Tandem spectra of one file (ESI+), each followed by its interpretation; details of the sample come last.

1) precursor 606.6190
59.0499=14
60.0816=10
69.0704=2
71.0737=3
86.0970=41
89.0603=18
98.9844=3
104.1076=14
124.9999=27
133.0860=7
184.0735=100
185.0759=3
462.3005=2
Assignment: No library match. No formula scored well. By mass alone: 104.1076 C5H14NO+, 89.0603 C4H9O2+, 86.0970 C5H12N+, 60.0816 C3H10N+, 59.0499 C3H7O+. Possible markers: 89.0603 (polyethylene glycol unit). RT 422 s.

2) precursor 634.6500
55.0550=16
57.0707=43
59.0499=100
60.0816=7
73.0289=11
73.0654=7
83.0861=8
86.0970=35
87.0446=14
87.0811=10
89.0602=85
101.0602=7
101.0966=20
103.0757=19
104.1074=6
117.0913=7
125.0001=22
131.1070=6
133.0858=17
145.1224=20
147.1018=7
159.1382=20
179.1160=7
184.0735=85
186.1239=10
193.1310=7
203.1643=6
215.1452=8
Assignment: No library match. No formula scored well. By mass alone: 104.1074 C5H14NO+, 89.0602 C4H9O2+, 87.0446 C4H7O2+, 86.0970 C5H12N+, 83.0861 C6H11+, 73.0289 C3H5O2+, 60.0816 C3H10N+, 59.0499 C3H7O+, 57.0707 C4H9+, 55.0550 C4H7+. Possible markers: 89.0602 (polyethylene glycol unit). RT 422 s.

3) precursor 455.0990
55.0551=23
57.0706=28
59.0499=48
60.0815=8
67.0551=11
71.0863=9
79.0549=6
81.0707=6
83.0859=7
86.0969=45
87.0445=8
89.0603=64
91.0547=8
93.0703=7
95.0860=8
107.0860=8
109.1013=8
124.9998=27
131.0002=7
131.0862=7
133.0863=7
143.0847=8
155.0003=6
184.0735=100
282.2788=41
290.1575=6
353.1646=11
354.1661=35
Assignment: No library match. No formula scored well. By mass alone: 131.0862 C10H11+, 109.1013 C8H13+, 107.0860 C8H11+, 95.0860 C7H11+, 93.0703 C7H9+, 91.0547 C7H7+, 89.0603 C4H9O2+, 87.0445 C4H7O2+, 86.0969 C5H12N+, 83.0859 C6H11+, 81.0707 C6H9+, 79.0549 C6H7+, 71.0863 C5H11+, 67.0551 C5H7+, 60.0815 C3H10N+, 59.0499 C3H7O+, 57.0706 C4H9+, 55.0551 C4H7+. Possible markers: 89.0603 (polyethylene glycol unit). RT 422 s.

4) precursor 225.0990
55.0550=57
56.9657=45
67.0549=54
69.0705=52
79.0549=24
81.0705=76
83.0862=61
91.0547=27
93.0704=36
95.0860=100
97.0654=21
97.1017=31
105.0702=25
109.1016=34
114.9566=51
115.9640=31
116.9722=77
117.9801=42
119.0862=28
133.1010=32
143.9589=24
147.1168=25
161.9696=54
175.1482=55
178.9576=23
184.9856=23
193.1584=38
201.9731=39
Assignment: Likely inorganic or metal-containing ion. This scan alone may not settle the call. Estimated probability 0.78. RT 422 s.

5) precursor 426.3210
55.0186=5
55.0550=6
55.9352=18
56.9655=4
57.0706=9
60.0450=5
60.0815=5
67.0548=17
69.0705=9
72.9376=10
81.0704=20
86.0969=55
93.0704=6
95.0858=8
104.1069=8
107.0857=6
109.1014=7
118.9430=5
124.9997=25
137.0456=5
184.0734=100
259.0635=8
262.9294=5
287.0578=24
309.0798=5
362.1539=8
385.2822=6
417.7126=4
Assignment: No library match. No formula scored well. By mass alone: 109.1014 C8H13+, 107.0857 C8H11+, 104.1069 C5H14NO+, 95.0858 C7H11+, 93.0704 C7H9+, 86.0969 C5H12N+, 81.0704 C6H9+, 69.0705 C5H9+, 67.0548 C5H7+, 57.0706 C4H9+, 55.0550 C4H7+, 55.0186 C3H3O+. RT 422 s.

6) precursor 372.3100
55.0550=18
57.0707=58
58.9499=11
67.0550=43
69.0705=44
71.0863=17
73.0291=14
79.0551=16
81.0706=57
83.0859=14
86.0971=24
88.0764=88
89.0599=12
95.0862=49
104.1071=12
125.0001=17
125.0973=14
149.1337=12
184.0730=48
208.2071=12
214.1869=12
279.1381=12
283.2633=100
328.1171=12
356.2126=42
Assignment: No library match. Candidate ion formulas, none certain: C21H42NO4+ 0.81. Under C21H42NO4+: fragment formulas: 283.2633 C18H35O2+, 208.2071 C14H26N+, 149.1337 C11H17+, 125.0973 C8H13O+, 95.0862 C7H11+, 83.0859 C6H11+, 81.0706 C6H9+, 79.0551 C6H7+, 73.0291 C3H5O2+, 71.0863 C5H11+, 69.0705 C5H9+, 67.0550 C5H7+, 57.0707 C4H9+, 55.0550 C4H7+. RT 423 s.

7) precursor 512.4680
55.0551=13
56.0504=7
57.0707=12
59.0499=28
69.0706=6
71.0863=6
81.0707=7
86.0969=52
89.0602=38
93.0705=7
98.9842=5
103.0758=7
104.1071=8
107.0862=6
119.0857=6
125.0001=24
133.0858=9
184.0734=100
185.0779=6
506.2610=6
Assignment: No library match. No formula scored well. By mass alone: 119.0857 C9H11+, 107.0862 C8H11+, 104.1071 C5H14NO+, 93.0705 C7H9+, 89.0602 C4H9O2+, 86.0969 C5H12N+, 81.0707 C6H9+, 71.0863 C5H11+, 69.0706 C5H9+, 59.0499 C3H7O+, 57.0707 C4H9+, 56.0504 C3H6N+, 55.0551 C4H7+. Possible markers: 89.0602 (polyethylene glycol unit). RT 423 s.

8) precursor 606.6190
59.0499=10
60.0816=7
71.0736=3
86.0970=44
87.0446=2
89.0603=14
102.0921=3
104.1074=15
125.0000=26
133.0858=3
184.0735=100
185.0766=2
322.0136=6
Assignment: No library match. No formula scored well. By mass alone: 104.1074 C5H14NO+, 89.0603 C4H9O2+, 86.0970 C5H12N+, 60.0816 C3H10N+, 59.0499 C3H7O+. Possible markers: 104.1074 (choline). RT 423 s.

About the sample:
Organism: Papio
Acquired on: Q Exactive
Preparation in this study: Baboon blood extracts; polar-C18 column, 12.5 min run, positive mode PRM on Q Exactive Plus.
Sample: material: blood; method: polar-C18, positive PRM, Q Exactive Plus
Study: Massive UTEP BB Pos PRM 04192019
